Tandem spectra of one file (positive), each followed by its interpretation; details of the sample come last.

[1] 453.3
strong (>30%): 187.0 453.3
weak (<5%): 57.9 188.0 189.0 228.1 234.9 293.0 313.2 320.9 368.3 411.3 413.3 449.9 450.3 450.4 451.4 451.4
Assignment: Best ion formula, uncertain: C28H46NaO3+. It comes off at 10.6 min.
Ranked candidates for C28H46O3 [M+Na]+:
Cc1c(O)cc2c(c1C=O)OC(C)(CCCC(C)CCCC(C)CCCC(C)C)CC2 11%
Cc1cc(O)c(C=O)c2c1OC(C)(CCCC(C)CCCC(C)CCCC(C)C)CC2 10%
CC(=O)c1c(O)ccc2c1OC(C)(CCCC(C)CCCC(C)CCCC(C)C)CC2 6%
CC(=O)c1cc2c(cc1O)OC(C)(CCCC(C)CCCC(C)CCCC(C)C)CC2 4%
other 69%

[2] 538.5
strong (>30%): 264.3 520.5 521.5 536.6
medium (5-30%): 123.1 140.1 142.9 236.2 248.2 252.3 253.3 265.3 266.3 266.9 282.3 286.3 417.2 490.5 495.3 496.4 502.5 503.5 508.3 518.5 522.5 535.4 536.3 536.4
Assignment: Tentatively the lipid Cer 34:1;O2 (C34H67NO3, [M+H]+). It comes off at 9.6 min.

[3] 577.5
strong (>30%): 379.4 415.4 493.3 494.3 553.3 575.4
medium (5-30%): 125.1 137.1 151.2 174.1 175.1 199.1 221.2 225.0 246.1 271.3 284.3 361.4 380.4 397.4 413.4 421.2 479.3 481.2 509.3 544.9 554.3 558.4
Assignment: Best ion formula, uncertain: C32H65O8+. It comes off at 7.7 min.

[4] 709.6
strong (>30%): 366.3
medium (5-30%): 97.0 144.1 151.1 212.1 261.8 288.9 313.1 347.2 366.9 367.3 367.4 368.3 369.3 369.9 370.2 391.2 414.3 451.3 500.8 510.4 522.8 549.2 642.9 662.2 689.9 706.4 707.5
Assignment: Best ion formula, uncertain: C40H82N2NaO6+. Another ion of the same compound would help confirm this. It comes off at 7.2 min.

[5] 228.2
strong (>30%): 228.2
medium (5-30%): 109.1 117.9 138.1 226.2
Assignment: Best ion formula, uncertain: C14H30NO+. It comes off at 8.3 min.

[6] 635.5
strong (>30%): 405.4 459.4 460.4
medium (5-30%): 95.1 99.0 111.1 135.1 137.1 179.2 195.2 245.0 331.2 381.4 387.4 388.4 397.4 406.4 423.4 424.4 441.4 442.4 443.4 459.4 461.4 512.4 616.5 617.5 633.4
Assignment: Ion C35H71O9+, likely [M+H]+ of C35H70O9; structure open. It comes off at 7.8 min.

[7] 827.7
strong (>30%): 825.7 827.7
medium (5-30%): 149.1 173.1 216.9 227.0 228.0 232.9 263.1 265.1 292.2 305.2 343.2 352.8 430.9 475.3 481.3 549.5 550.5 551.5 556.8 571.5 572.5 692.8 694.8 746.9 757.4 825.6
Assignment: Best ion formula, uncertain: C53H95O6+. It comes off at 12.4 min.

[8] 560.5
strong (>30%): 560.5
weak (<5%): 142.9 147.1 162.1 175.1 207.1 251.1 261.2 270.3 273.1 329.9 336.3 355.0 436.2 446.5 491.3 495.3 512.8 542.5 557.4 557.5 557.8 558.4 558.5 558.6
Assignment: Composition C34H67NNaO3+; not identified further. Another ion of the same compound would help confirm this. It comes off at 9.6 min.

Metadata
Sample origin: Cyanobacteria
Instrument: maXis
Preparation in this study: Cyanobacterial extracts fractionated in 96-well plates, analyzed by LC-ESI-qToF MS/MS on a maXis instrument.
Method: LC-ESI-qToF MS/MS, maXis
Title: Cyanobacteria
Accession: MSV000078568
